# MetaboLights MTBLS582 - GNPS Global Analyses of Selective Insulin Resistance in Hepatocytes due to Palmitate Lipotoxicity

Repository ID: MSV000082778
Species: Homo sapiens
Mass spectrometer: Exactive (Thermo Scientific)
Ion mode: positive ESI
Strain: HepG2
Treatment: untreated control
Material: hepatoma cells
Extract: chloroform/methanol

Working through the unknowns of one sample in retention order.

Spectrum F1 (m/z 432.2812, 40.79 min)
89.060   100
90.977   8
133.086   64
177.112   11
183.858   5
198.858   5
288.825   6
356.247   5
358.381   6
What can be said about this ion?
Tentatively Nonaethylene glycol, OCCOCCOCCOCCOCCOCCOCCOCCOCCO (C18H38O10, [M+NH4]+). (p = 0.53).
Candidates for C18H38O10 [M+NH4]+, with the chance of each: Nonaethylene glycol, OCCOCCOCCOCCOCCOCCOCCOCCOCCO, p=0.53; not listed, p=0.47
Peak assignments: 89.060 = C4H9O2+; 133.086 = C6H13O3+

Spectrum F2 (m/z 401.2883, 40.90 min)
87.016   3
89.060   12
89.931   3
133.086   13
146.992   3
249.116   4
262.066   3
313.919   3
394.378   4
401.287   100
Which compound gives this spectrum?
[M+Na]+ of C20H42O6; a weak lead is 2-[2-[2-[2-(2-decoxyethoxy)ethoxy]ethoxy]ethoxy]ethanol, CCCCCCCCCCOCCOCCOCCOCCOCCO or something close to it. This ion alone may not settle the call. (p = 0.54).
Peak assignments: 89.060 = C4H9O2+; 133.086 = C6H13O3+; 401.287 = precursor

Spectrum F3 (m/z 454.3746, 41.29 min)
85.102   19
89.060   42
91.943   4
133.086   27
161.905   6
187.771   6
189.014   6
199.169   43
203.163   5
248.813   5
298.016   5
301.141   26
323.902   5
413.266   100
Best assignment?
Fragments with one fitting formula: 89.060 C4H9O2+, 85.102 C6H13+. Possible markers: 89.060 (polyethylene glycol unit).

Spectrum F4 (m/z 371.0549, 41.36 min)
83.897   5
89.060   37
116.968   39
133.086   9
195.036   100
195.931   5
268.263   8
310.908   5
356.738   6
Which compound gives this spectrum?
Reads as metal adduct ion. A better scan would help confirm this. (p = 0.76)

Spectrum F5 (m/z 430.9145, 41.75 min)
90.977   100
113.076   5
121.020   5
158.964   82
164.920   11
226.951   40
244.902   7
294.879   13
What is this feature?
Likely salt cluster ion: C6H6O12Na7+. (p = 0.84)

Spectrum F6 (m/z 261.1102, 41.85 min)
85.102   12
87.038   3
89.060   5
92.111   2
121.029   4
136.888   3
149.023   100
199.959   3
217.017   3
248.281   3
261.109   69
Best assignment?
Fragments with one fitting formula: 89.060 C4H9O2+, 85.102 C6H13+.

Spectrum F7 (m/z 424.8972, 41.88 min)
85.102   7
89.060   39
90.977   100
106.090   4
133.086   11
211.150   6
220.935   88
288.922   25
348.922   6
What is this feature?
Fragments with one fitting formula: 89.060 C4H9O2+, 85.102 C6H13+. Possible markers: 89.060 (polyethylene glycol unit).

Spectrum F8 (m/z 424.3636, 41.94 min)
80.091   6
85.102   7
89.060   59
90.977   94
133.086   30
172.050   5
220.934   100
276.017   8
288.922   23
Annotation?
Tentative composition C22H50NO6+. Much of the strong signal is not assigned to this ion.
